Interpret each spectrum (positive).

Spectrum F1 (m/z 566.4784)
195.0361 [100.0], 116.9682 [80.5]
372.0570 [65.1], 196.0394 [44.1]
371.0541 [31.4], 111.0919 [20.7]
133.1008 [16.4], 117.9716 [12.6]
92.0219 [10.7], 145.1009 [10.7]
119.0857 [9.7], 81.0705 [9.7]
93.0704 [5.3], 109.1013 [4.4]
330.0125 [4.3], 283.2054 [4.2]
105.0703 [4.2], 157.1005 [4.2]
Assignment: By mass alone: 119.0857 C9H11+, 111.0919 C6H11N2+, 93.0704 C7H9+, 81.0705 C6H9+. No confident formula. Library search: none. Retention time: 365 s.

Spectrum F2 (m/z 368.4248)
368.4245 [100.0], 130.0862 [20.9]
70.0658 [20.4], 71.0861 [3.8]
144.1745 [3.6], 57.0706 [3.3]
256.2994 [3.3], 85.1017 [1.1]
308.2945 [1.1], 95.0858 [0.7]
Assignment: Ion formula probably C25H54N+. Retention time: 366 s.

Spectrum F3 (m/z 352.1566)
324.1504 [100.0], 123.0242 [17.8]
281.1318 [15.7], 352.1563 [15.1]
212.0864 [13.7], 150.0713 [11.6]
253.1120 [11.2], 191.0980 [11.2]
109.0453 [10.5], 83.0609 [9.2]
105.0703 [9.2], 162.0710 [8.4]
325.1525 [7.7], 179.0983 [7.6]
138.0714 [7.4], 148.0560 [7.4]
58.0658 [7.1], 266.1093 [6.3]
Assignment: By mass alone: 105.0703 C8H9+, 83.0609 C4H7N2+, 58.0658 C3H8N+. No confident formula. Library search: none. Retention time: 367 s.

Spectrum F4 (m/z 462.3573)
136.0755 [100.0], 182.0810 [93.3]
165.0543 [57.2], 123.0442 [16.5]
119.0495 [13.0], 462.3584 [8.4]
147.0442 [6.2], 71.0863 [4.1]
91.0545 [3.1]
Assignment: C28H48NO4+; most likely C28H47NO4 as [M+H]+. No structure assigned. Class: Carboxylic acids and derivatives. Estimated probability 0.99. Retention time: 368 s.
Annotated peaks: 462.3584 C28H48NO4+ precursor; 182.0810 C9H12NO3+; 165.0543 C9H9O3+; 147.0442 C9H7O2+; 136.0755 C8H10NO+; 123.0442 C7H7O2+; 119.0495 C8H7O+; 71.0863 C5H11+
Possible structures for C28H47NO4 [M+H]+ (probability): 3-(4-hydroxyphenyl)-2-(nonadecanoylamino)propanoic acid, CCCCCCCCCCCCCCCCCCC(=O)NC(Cc1ccc(O)cc1)C(=O)O (in silico): 12%; something else: 88%

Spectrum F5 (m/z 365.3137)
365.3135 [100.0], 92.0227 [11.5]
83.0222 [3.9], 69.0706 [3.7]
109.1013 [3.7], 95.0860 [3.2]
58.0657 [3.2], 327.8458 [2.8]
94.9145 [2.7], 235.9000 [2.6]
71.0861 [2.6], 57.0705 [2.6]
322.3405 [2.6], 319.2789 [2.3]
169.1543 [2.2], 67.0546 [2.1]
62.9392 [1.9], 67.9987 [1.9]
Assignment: By mass alone: 109.1013 C8H13+, 95.0860 C7H11+, 71.0861 C5H11+, 69.0706 C5H9+, 67.0546 C5H7+, 58.0657 C3H8N+, 57.0705 C4H9+. No confident formula. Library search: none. Retention time: 368 s.

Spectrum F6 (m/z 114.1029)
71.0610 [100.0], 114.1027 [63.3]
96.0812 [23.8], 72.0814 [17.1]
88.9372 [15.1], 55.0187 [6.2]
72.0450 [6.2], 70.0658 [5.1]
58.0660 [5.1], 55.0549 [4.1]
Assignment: C5H12N3+; most likely C5H11N3 as [M+H]+. No structure assigned. Estimated probability 0.73. Retention time: 369 s.
Annotated peaks: 114.1027 C5H12N3+ precursor; 72.0814 C4H10N+; 71.0610 C3H7N2+; 70.0658 C4H8N+; 58.0660 C3H8N+; 55.0549 C4H7+

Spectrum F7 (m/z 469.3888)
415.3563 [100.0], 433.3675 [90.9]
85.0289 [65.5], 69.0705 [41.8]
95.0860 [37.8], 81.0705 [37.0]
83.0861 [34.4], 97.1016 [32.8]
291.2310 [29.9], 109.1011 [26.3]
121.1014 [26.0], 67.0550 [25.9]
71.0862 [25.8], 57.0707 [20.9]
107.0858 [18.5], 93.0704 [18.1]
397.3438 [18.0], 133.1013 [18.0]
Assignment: Ion formula probably C28H53O5+. This scan alone may not settle the call. Estimated probability 0.72. Retention time: 369 s.
Annotated peaks: 433.3675 C28H49O3+; 133.1013 C10H13+; 121.1014 C9H13+; 109.1011 C8H13+; 107.0858 C8H11+; 97.1016 C7H13+; 95.0860 C7H11+; 93.0704 C7H9+; 85.0289 C4H5O2+; 83.0861 C6H11+; 81.0705 C6H9+; 71.0862 C5H11+; 69.0705 C5H9+; 67.0550 C5H7+; 57.0707 C4H9+

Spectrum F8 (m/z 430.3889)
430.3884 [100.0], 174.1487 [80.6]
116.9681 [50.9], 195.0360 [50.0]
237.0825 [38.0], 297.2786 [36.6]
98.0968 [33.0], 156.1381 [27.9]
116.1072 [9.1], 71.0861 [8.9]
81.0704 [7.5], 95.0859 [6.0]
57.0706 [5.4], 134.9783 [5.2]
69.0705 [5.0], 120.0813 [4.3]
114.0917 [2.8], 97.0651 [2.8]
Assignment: C25H52NO4+; most likely C25H51NO4 as [M+H]+. No structure assigned. Class: Fatty Acyls. Estimated probability 0.81. Retention time: 370 s.
Annotated peaks: 430.3884 C25H52NO4+ precursor; 297.2786 C19H37O2+; 174.1487 C9H20NO2+; 156.1381 C9H18NO+; 120.0813 C8H10N+; 116.1072 C6H14NO+; 98.0968 C6H12N+; 95.0859 C7H11+; 81.0704 C6H9+; 71.0861 C5H11+; 69.0705 C5H9+; 57.0706 C4H9+
Possible structures for C25H51NO4 [M+H]+ (probability): CCCCCCCCCCCCCCCC(=O)OC(C)CN(CC(C)O)CC(C)O (in silico): 17%; something else: 83%

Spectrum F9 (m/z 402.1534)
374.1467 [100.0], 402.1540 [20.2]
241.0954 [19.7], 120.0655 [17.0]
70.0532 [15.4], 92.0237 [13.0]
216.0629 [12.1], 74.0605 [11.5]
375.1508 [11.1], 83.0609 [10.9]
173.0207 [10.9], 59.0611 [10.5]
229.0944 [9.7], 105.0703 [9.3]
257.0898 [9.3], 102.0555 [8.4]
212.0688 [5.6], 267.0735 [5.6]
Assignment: By mass alone: 120.0655 C4H10NO3+, 105.0703 C8H9+, 102.0555 C4H8NO2+, 83.0609 C4H7N2+, 74.0605 C3H8NO+, 59.0611 C2H7N2+. No confident formula. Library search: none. Retention time: 370 s.

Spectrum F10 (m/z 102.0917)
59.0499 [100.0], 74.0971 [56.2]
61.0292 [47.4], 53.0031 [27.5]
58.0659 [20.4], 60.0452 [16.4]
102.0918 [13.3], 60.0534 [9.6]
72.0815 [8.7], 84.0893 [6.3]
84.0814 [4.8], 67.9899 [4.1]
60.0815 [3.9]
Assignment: Ion formula probably C5H12NO+. May be an in-source fragment. Estimated probability 0.90. Retention time: 371 s.
Annotated peaks: 102.0918 C5H12NO+ precursor; 84.0814 C5H10N+; 74.0971 C4H12N+; 72.0815 C4H10N+; 60.0452 C2H6NO+; 59.0499 C3H7O+; 58.0659 C3H8N+

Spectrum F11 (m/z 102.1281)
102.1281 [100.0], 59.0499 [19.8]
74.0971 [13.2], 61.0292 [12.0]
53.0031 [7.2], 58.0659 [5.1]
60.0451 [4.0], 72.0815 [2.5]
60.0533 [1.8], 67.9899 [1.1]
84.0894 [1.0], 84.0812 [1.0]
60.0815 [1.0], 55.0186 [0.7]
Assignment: Ion formula probably C6H16N+. Retention time: 371 s.

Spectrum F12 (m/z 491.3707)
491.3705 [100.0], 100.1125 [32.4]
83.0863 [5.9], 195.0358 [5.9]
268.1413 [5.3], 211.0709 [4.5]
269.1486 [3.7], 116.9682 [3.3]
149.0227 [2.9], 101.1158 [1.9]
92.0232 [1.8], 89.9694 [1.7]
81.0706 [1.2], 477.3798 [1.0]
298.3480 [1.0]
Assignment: Ion formula probably C28H52NaO5+. Another ion of the same compound would help confirm this. Retention time: 371 s.

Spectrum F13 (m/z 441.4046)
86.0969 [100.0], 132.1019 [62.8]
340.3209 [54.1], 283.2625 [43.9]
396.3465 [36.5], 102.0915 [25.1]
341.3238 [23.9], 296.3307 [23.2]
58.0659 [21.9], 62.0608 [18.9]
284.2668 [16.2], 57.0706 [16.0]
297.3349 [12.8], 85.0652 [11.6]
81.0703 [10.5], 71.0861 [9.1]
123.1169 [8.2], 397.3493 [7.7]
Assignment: A weak lead: FA 20:1 amide of leucine, C26H49NO3, [M+NH4]+. Estimated probability 0.69. Retention time: 372 s.
Annotated peaks: 340.3209 C21H42NO2+; 132.1019 C6H14NO2+; 123.1169 C9H15+; 102.0915 C5H12NO+; 86.0969 C5H12N+; 85.0652 C5H9O+; 81.0703 C6H9+; 71.0861 C5H11+; 62.0608 C2H8NO+; 58.0659 C3H8N+; 57.0706 C4H9+

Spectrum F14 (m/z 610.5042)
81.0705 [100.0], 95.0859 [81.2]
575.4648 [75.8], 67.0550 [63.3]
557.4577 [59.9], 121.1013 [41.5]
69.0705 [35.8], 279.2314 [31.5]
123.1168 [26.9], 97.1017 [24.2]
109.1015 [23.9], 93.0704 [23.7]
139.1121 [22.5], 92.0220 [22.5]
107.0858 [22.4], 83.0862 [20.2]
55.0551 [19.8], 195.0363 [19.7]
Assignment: Ion formula probably C36H68NO6+. Retention time: 372 s.
Annotated peaks: 557.4577 C36H61O4+; 139.1121 C9H15O+; 123.1168 C9H15+; 121.1013 C9H13+; 109.1015 C8H13+; 107.0858 C8H11+; 97.1017 C7H13+; 95.0859 C7H11+; 93.0704 C7H9+; 83.0862 C6H11+; 81.0705 C6H9+; 69.0705 C5H9+; 67.0550 C5H7+; 55.0551 C4H7+

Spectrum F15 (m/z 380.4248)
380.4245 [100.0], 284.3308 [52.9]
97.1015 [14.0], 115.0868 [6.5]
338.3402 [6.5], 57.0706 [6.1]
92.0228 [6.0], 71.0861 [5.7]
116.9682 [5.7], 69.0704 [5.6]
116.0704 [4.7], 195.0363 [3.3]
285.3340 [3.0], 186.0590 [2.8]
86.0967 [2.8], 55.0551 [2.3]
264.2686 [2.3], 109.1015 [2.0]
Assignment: Ion formula C26H54N+; adduct and structure open. Retention time: 373 s.

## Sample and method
Source: Homo sapiens
Mass spectrometer: Q-Exactive MS
Study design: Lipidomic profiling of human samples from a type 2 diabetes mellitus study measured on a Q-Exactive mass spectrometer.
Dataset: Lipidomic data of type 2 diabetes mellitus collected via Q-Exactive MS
